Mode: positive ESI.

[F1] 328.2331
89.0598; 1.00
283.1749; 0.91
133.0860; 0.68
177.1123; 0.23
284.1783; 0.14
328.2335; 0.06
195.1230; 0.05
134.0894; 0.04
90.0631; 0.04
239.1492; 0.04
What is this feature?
[M+NH4]+ of C14H30O7; best candidate, uncertain: CCOCCOCCOCCOCCOCCOCCO. Likely class: Organooxygen compounds. (p = 0.63). RT = 92 s.
Annotated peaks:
- 89.0598 C4H9O2+
- 133.0860 C6H13O3+ (loss of C8H21NO4)
- 177.1123 C8H17O4+ (loss of C6H17NO3)
- 195.1230 C8H19O5+ (loss of C6H15NO2)
- 239.1492 C10H23O6+ (loss of C4H11NO)
- 283.1749 C12H27O7+ (loss of C2H7N)
- 328.2335 C14H34NO7+ (precursor)
Ranked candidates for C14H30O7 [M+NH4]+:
- CCOCCOCCOCCOCCOCCOCCO (0.63)
- not listed (0.37)

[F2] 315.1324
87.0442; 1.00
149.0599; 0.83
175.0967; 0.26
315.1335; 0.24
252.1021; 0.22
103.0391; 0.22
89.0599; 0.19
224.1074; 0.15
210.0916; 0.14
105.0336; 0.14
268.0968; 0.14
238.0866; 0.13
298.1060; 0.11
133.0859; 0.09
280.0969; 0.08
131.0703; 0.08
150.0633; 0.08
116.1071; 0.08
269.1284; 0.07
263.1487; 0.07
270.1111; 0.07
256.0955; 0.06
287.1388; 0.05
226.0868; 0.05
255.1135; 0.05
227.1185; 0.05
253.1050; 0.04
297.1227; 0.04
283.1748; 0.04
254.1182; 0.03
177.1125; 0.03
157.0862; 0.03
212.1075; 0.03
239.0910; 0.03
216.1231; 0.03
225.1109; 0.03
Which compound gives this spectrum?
Ion formula probably C17H19N2O4+. (p = 0.63). RT = 93 s.
Annotated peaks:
- 87.0442 C4H7O2+
- 103.0391 C4H7O3+
- 105.0336 C7H5O+
- 131.0703 C6H11O3+ (loss of C11H8N2O)
- 149.0599 C9H9O2+ (loss of C8H10N2O2)
- 210.0916 C14H12NO+ (loss of C3H7NO3)
- 224.1074 C15H14NO+ (loss of C2H5NO3)
- 226.0868 C14H12NO2+ (loss of C3H7NO2)
- 227.1185 C14H15N2O+ (loss of C3H4O3)
- 238.0866 C15H12NO2+ (loss of C2H7NO2)
- 252.1021 C16H14NO2+ (loss of CH5NO2)
- 255.1135 C15H15N2O2+ (loss of C2H4O2)
- 256.0955 C15H14NO3+ (loss of C2H5NO)
- 268.0968 C16H14NO3+ (loss of CH5NO)
- 269.1284 C16H17N2O2+ (loss of CH2O2)
- 270.1111 C16H16NO3+ (loss of CH3NO)
- 280.0969 C17H14NO3+ (loss of H2O + NH3)
- 287.1388 C16H19N2O3+ (loss of CO)
- 298.1060 C17H16NO4+ (loss of NH3)
- 315.1335 C17H19N2O4+ (precursor)

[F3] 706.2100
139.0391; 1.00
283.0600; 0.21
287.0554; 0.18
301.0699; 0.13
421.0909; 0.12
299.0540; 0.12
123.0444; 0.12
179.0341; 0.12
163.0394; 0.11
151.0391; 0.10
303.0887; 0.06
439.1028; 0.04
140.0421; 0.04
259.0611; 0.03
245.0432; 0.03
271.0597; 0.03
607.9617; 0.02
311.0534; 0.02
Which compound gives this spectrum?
Ion formula probably C36H36NO14+. (p = 0.51). RT = 93 s.
Annotated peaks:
- 123.0444 C7H7O2+
- 139.0391 C7H7O3+
- 151.0391 C8H7O3+
- 163.0394 C9H7O3+
- 179.0341 C9H7O4+
- 283.0600 C16H11O5+
- 287.0554 C15H11O6+
- 299.0540 C16H11O6+
- 301.0699 C16H13O6+
- 421.0909 C23H17O8+
- 439.1028 C23H19O9+

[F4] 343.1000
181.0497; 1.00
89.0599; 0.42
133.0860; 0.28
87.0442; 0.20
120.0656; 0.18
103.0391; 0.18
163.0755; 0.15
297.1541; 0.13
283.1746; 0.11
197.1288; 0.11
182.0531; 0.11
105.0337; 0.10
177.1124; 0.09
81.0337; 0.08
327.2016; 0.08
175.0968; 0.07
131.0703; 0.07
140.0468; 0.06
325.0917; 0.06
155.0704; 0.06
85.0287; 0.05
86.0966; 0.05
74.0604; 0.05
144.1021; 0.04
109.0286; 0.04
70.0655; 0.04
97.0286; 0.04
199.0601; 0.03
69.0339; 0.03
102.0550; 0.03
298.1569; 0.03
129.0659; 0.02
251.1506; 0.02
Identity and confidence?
Tentatively COc1cc(C(=O)OCC2OC(O)C(O)C(O)C2O)cc(OC)c1O or a related isomer (C15H20O10, [M+H-H2O]+). Likely class: Tannins. (p = 0.51). RT = 94 s.
Annotated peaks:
- 81.0337 C5H5O+
- 85.0287 C4H5O2+
- 87.0442 C4H7O2+
- 89.0599 C4H9O2+
- 103.0391 C4H7O3+
- 105.0337 C7H5O+
- 109.0286 C6H5O2+
- 131.0703 C6H11O3+
- 133.0860 C6H13O3+
- 155.0704 C8H11O3+ (loss of C7H8O6)
- 163.0755 C10H11O2+ (loss of C5H8O7)
- 175.0968 C8H15O4+ (loss of C7H4O5)
- 181.0497 C9H9O4+ (loss of C6H10O5)
- 325.0917 C15H17O8+ (loss of H2O)
Ranked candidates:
- COc1cc(C(=O)OCC2OC(O)C(O)C(O)C2O)cc(OC)c1O as [M+H-H2O]+ (0.51)
- Benzoic acid + 1O, 2MeO, O-Hex, COc1cc(C(=O)OC2OC(CO)C(O)C(O)C2O)cc(OC)c1O as [M+H-H2O]+ (0.09)
- COc1cc2cc(OC)c1OC1OC(COC2=O)C(O)C(O)C1O as [M+H]+ (0.03)
- not listed (0.37)

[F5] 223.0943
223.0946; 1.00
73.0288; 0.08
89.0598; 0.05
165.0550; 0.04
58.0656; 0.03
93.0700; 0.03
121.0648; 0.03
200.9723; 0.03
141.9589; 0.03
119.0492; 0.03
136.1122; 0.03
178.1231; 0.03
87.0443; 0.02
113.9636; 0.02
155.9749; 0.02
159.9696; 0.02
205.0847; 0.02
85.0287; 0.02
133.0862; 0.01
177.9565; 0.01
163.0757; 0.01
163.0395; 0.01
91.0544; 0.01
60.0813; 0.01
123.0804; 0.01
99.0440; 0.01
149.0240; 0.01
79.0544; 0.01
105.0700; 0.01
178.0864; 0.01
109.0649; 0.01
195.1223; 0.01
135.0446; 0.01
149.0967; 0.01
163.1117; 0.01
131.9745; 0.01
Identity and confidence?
Ion formula probably C10H16NaO4+. (p = 0.59). RT = 94 s.
Annotated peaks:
- 73.0288 C3H5O2+ (loss of C7H11NaO2)
- 79.0544 C6H7+ (loss of C4H9NaO4)
- 85.0287 C4H5O2+ (loss of C6H11NaO2)
- 87.0443 C4H7O2+ (loss of C6H9NaO2)
- 89.0598 C4H9O2+ (loss of C6H7NaO2)
- 91.0544 C7H7+ (loss of C3H9NaO4)
- 93.0700 C7H9+ (loss of C3H7NaO4)
- 99.0440 C5H7O2+ (loss of C5H9NaO2)
- 105.0700 C8H9+ (loss of C2H7NaO4)
- 109.0649 C7H9O+ (loss of C3H7NaO3)
- 119.0492 C8H7O+ (loss of C2H9NaO3)
- 121.0648 C8H9O+ (loss of C2H7NaO3)
- 123.0804 C8H11O+ (loss of C2H5NaO3)
- 133.0862 C6H13O3+ (loss of C4H3NaO)
- 135.0446 C8H7O2+ (loss of C2H9NaO2)
- 149.0967 C10H13O+ (loss of H3NaO3)
- 163.0757 C10H11O2+ (loss of H5NaO2)
- 205.0847 C10H14NaO3+ (loss of H2O)
- 223.0946 C10H16NaO4+ (precursor)

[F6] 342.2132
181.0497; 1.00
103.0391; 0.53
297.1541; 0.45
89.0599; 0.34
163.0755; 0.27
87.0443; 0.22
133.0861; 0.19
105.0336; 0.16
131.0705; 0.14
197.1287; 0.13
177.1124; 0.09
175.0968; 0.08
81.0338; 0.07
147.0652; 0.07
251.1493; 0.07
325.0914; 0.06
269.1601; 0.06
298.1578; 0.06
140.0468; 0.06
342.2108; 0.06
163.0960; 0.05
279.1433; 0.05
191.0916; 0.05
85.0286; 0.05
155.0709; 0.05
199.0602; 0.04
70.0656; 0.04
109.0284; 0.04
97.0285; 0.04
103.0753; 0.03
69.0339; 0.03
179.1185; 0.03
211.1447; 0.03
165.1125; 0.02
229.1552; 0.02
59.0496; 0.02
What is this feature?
Likely formula C14H28O8 ([M+NH4]+, ion C14H32NO8+). (p = 0.86). RT = 94 s.
Annotated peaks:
- 81.0338 C5H5O+
- 85.0286 C4H5O2+
- 87.0443 C4H7O2+
- 89.0599 C4H9O2+
- 103.0391 C4H7O3+
- 105.0336 C7H5O+
- 109.0284 C6H5O2+
- 131.0705 C6H11O3+
- 133.0861 C6H13O3+
- 147.0652 C6H11O4+ (loss of C8H21NO4)
- 155.0709 C8H11O3+ (loss of C6H21NO5)
- 163.0755 C10H11O2+ (loss of C4H21NO6)
- 163.0960 C7H15O4+ (loss of C7H17NO4)
- 175.0968 C8H15O4+ (loss of C6H17NO4)
- 177.1124 C8H17O4+ (loss of C6H15NO4)
- 181.0497 C9H9O4+ (loss of C5H23NO4)
- 251.1493 C11H23O6+ (loss of C3H9NO2)
- 269.1601 C11H25O7+ (loss of C3H7NO)
- 279.1433 C12H23O7+ (loss of C2H9NO)
- 297.1541 C12H25O8+ (loss of C2H7N)
- 342.2108 C14H32NO8+ (precursor)
Ranked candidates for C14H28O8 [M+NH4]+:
- CCOC(=O)COCCOCCOCCOCCOCCO (0.12)
- not listed (0.88)

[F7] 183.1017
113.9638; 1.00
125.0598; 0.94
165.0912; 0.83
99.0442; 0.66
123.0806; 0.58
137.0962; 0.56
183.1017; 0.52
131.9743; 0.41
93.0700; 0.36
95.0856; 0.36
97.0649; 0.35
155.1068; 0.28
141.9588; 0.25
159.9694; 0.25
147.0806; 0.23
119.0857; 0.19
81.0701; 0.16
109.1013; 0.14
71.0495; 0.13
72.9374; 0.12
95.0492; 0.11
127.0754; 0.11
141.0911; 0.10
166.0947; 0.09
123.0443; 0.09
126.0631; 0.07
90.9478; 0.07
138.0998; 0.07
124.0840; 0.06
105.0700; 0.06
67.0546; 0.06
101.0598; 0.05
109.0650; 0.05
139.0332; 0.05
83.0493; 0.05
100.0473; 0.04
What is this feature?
Likely formula C10H14O3 ([M+H]+, ion C10H15O3+). (p = 0.85). RT = 96 s.
Annotated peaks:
- 67.0546 C5H7+ (loss of C5H8O3)
- 71.0495 C4H7O+ (loss of C6H8O2)
- 81.0701 C6H9+ (loss of C4H6O3)
- 83.0493 C5H7O+ (loss of C5H8O2)
- 93.0700 C7H9+ (loss of C3H6O3)
- 95.0492 C6H7O+ (loss of C4H8O2)
- 95.0856 C7H11+ (loss of C3H4O3)
- 97.0649 C6H9O+ (loss of C4H6O2)
- 99.0442 C5H7O2+ (loss of C5H8O)
- 101.0598 C5H9O2+ (loss of C5H6O)
- 105.0700 C8H9+ (loss of C2H6O3)
- 109.0650 C7H9O+ (loss of C3H6O2)
- 109.1013 C8H13+ (loss of C2H2O3)
- 119.0857 C9H11+ (loss of CH2O2 + H2O)
- 123.0443 C7H7O2+ (loss of C3H8O)
- 123.0806 C8H11O+ (loss of C2H4O2)
- 125.0598 C7H9O2+ (loss of C3H6O)
- 127.0754 C7H11O2+ (loss of C3H4O)
- 137.0962 C9H13O+ (loss of CH2O2)
- 141.0911 C8H13O2+ (loss of C2H2O)
- 147.0806 C10H11O+ (loss of 2 H2O)
- 155.1068 C9H15O2+ (loss of CO)
- 165.0912 C10H13O2+ (loss of H2O)
- 183.1017 C10H15O3+ (precursor)

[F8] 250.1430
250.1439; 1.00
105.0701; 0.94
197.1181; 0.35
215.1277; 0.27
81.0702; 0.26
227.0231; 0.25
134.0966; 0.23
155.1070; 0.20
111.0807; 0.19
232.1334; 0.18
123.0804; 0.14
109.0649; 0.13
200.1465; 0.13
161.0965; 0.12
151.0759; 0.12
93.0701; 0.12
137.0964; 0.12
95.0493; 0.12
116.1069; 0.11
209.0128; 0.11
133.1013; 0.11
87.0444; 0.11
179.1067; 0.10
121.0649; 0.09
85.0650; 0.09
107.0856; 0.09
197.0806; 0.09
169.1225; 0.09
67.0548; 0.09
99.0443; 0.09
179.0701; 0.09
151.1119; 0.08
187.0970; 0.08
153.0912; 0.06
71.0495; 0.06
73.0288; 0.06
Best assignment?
Ion formula probably C14H20NO3+. (p = 0.57). RT = 96 s.
Annotated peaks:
- 67.0548 C5H7+ (loss of C9H13NO3)
- 71.0495 C4H7O+ (loss of C10H13NO2)
- 73.0288 C3H5O2+ (loss of C11H15NO)
- 81.0702 C6H9+ (loss of C8H11NO3)
- 85.0650 C5H9O+ (loss of C9H11NO2)
- 87.0444 C4H7O2+ (loss of C10H13NO)
- 93.0701 C7H9+ (loss of C7H11NO3)
- 95.0493 C6H7O+ (loss of C8H13NO2)
- 99.0443 C5H7O2+ (loss of C9H13NO)
- 105.0701 C8H9+ (loss of C6H11NO3)
- 107.0856 C8H11+ (loss of C6H9NO3)
- 109.0649 C7H9O+ (loss of C7H11NO2)
- 111.0807 C7H11O+ (loss of C7H9NO2)
- 116.1069 C6H14NO+ (loss of C8H6O2)
- 121.0649 C8H9O+ (loss of C6H11NO2)
- 123.0804 C8H11O+ (loss of C6H9NO2)
- 133.1013 C10H13+ (loss of C4H7NO3)
- 134.0966 C9H12N+ (loss of C5H8O3)
- 137.0964 C9H13O+ (loss of C5H7NO2)
- 151.0759 C9H11O2+ (loss of C5H9NO)
- 151.1119 C10H15O+ (loss of C4H5NO2)
- 153.0912 C9H13O2+ (loss of C5H7NO)
- 155.1070 C9H15O2+ (loss of C5H5NO)
- 161.0965 C11H13O+ (loss of C3H7NO2)
- 169.1225 C10H17O2+ (loss of C4H3NO)
- 179.0701 C10H11O3+ (loss of C4H9N)
- 179.1067 C11H15O2+ (loss of C3H5NO)
- 197.1181 C11H17O3+ (loss of C3H3N)
- 232.1334 C14H18NO2+ (loss of H2O)
- 250.1439 C14H20NO3+ (precursor)

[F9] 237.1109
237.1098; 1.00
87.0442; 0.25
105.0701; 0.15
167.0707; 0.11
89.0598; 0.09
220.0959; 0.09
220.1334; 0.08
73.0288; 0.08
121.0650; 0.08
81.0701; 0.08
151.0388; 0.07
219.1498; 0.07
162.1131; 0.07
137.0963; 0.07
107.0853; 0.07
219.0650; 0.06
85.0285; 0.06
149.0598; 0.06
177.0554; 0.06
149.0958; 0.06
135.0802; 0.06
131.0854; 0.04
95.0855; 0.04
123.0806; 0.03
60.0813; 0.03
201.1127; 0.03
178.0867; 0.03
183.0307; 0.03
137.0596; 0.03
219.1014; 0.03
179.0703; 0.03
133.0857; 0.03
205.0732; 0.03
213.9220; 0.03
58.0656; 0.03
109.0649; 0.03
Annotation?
Likely formula C11H18O4 ([M+Na]+, ion C11H18NaO4+). A better scan would help confirm this. (p = 0.80). RT = 96 s.
Annotated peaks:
- 73.0288 C3H5O2+ (loss of C8H13NaO2)
- 81.0701 C6H9+ (loss of C5H9NaO4)
- 85.0285 C4H5O2+ (loss of C7H13NaO2)
- 87.0442 C4H7O2+ (loss of C7H11NaO2)
- 89.0598 C4H9O2+ (loss of C7H9NaO2)
- 95.0855 C7H11+ (loss of C4H7NaO4)
- 105.0701 C8H9+ (loss of C3H9NaO4)
- 107.0853 C8H11+ (loss of C3H7NaO4)
- 109.0649 C7H9O+ (loss of C4H9NaO3)
- 121.0650 C8H9O+ (loss of C3H9NaO3)
- 123.0806 C8H11O+ (loss of C3H7NaO3)
- 131.0854 C10H11+ (loss of CH7NaO4)
- 133.0857 C6H13O3+ (loss of C5H5NaO)
- 135.0802 C9H11O+ (loss of C2H7NaO3)
- 137.0596 C8H9O2+ (loss of C3H9NaO2)
- 137.0963 C9H13O+ (loss of C2H5NaO3)
- 149.0598 C9H9O2+ (loss of C2H9NaO2)
- 149.0958 C10H13O+ (loss of CH5NaO3)
- 167.0707 C9H11O3+ (loss of C2H7NaO)
- 201.1127 C10H17O4+ (loss of CHNa)
- 237.1098 C11H18NaO4+ (precursor)

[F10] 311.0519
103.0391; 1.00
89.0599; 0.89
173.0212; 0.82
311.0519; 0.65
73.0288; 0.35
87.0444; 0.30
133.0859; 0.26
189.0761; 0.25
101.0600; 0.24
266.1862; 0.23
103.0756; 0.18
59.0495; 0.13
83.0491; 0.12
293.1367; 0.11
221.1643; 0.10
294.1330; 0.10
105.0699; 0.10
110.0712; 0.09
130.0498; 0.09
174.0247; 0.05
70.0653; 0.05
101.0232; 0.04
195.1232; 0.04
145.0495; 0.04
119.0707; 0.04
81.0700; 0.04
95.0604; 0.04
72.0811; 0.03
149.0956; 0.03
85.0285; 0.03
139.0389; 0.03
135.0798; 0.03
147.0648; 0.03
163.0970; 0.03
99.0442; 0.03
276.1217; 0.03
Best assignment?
Likely formula C15H12O6 ([M+Na]+, ion C15H12NaO6+). This ion alone may not settle the call. (p = 0.71). RT = 96 s.
Annotated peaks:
- 59.0495 C3H7O+
- 73.0288 C3H5O2+
- 83.0491 C5H7O+
- 87.0444 C4H7O2+
- 101.0232 C4H5O3+
- 103.0391 C4H7O3+
- 105.0699 C8H9+
- 173.0212 C8H6NaO3+ (loss of C7H6O3)
- 311.0519 C15H12NaO6+ (precursor)

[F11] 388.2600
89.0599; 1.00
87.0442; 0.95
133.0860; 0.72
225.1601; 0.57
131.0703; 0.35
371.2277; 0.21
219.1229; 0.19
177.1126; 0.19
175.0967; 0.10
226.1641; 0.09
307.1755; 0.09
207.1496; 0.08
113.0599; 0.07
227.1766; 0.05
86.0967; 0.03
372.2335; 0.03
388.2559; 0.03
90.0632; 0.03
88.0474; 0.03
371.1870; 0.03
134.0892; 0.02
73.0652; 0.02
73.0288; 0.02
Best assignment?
By mass alone: 89.0599 C4H9O2+, 87.0442 C4H7O2+. Commonly read as 89.0599 (polyethylene glycol unit), though other structures fit. Formula candidates: C20H39NO4P+, score 0.15. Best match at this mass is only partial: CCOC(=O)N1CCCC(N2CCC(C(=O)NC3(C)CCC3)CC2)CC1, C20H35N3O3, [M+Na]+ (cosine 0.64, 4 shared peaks). RT = 97 s

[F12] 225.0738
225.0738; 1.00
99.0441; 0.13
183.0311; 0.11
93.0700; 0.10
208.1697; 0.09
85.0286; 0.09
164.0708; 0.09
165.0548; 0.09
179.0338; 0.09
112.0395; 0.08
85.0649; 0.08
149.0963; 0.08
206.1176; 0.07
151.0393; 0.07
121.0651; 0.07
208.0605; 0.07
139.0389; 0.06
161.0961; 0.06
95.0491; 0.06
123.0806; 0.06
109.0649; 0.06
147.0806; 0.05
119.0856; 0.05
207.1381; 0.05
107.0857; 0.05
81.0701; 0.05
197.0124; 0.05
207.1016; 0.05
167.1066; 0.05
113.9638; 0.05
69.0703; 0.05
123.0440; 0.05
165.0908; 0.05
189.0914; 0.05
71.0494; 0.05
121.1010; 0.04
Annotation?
Likely formula C9H14O5 ([M+Na]+, ion C9H14NaO5+). A better scan would help confirm this. (p = 0.72). RT = 97 s.
Annotated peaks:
- 69.0703 C5H9+ (loss of C4H5NaO5)
- 71.0494 C4H7O+ (loss of C5H7NaO4)
- 81.0701 C6H9+ (loss of C3H5NaO5)
- 85.0286 C4H5O2+ (loss of C5H9NaO3)
- 85.0649 C5H9O+ (loss of C4H5NaO4)
- 93.0700 C7H9+ (loss of C2H5NaO5)
- 95.0491 C6H7O+ (loss of C3H7NaO4)
- 99.0441 C5H7O2+ (loss of C4H7NaO3)
- 107.0857 C8H11+ (loss of CH3NaO5)
- 109.0649 C7H9O+ (loss of C2H5NaO4)
- 121.0651 C8H9O+ (loss of CH5NaO4)
- 123.0440 C7H7O2+ (loss of C2H7NaO3)
- 123.0806 C8H11O+ (loss of CH3NaO4)
- 139.0389 C7H7O3+ (loss of C2H7NaO2)
- 151.0393 C8H7O3+ (loss of CH7NaO2)
- 165.0548 C9H9O3+ (loss of H5NaO2)
- 225.0738 C9H14NaO5+ (precursor)

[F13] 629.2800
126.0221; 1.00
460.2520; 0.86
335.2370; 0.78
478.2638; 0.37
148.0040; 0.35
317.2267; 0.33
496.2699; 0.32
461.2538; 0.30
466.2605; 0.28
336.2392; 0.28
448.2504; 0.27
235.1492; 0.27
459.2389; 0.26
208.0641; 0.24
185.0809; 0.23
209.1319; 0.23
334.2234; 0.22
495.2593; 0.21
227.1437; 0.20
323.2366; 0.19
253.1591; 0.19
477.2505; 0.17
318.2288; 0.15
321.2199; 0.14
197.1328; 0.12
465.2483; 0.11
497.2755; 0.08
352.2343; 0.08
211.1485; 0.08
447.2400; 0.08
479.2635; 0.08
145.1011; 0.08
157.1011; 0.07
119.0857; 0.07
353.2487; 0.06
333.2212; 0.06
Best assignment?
Ion formula probably C26H49N2O11S2+. (p = 0.51). RT = 97 s.
Annotated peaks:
- 119.0857 C9H11+
- 126.0221 C2H8NO3S+
- 145.1011 C11H13+
- 157.1011 C12H13+
- 185.0809 C9H13O4+
- 197.1328 C15H17+
- 208.0641 C7H14NO4S+
- 211.1485 C16H19+
- 227.1437 C16H19O+
- 448.2504 C25H38NO4S+ (loss of CH11NO7S)
- 460.2520 C22H38NO9+ (loss of C4H11NO2S2)
- 466.2605 C25H40NO5S+ (loss of CH9NO6S)

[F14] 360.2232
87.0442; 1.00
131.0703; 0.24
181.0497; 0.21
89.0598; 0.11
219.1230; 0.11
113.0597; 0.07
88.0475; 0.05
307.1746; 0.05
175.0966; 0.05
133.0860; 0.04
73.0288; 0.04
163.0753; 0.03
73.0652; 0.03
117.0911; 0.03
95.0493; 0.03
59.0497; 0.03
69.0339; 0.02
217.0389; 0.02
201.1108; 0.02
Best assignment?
Ion formula probably C14H34NO9+. (p = 0.58). RT = 98 s.
Annotated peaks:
- 87.0442 C4H7O2+
- 89.0598 C4H9O2+
- 113.0597 C6H9O2+
- 131.0703 C6H11O3+
- 133.0860 C6H13O3+
- 175.0966 C8H15O4+ (loss of C6H19NO5)
- 181.0497 C9H9O4+ (loss of C5H25NO5)
- 307.1746 C14H27O7+ (loss of 2 H2O + NH3)

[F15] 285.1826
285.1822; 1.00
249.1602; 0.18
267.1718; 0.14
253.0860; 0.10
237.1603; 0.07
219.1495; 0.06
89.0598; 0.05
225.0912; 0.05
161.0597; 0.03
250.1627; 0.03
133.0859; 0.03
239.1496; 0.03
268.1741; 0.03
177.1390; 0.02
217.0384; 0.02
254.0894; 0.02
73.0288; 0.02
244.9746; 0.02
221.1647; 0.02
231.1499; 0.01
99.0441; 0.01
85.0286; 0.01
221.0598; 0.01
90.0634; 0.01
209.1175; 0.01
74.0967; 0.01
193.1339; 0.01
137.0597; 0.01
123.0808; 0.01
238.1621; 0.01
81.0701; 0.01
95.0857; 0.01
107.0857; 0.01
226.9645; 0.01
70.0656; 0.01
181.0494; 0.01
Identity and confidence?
Mass differences fit H2O to 267.1718, 2 H2O to 249.1602. By mass alone: 89.0598 C4H9O2+, 85.0286 C4H5O2+, 74.0967 C4H12N+, 73.0288 C3H5O2+. Commonly read as 89.0598 (polyethylene glycol unit), though other structures fit. Formula: undetermined. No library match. RT = 98 s

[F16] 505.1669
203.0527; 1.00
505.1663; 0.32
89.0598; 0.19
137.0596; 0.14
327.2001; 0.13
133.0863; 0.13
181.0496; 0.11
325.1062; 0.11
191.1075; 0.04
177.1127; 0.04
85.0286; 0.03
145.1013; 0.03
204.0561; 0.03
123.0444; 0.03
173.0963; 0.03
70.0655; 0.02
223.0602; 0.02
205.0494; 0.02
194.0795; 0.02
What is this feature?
[M+Na]+ of C23H30O11; probably Hovetrichoside A, COc1cc(C(CO)C(OC2OC(CO)C(O)C(O)C2O)c2ccc(O)c(OC)c2)ccc1O or a near isomer. Likely class: Stilbenes. (p = 0.88). RT = 98 s.
Annotated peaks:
- 89.0598 C4H9O2+
- 133.0863 C6H13O3+
- 137.0596 C8H9O2+
- 181.0496 C9H9O4+
- 203.0527 C6H12NaO6+
- 325.1062 C17H18NaO5+ (loss of C6H12O6)
- 505.1663 C23H30NaO11+ (precursor)
Ranked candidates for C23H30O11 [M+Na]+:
- Hovetrichoside A, COc1cc(C(CO)C(OC2OC(CO)C(O)C(O)C2O)c2ccc(O)c(OC)c2)ccc1O (0.24)
- not listed (0.76)

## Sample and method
Species: Homo sapiens
Instrument: Q Exactive
Extract: ethanol-water (9:1)
Method: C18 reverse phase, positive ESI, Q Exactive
Time: day 5
Material: feces
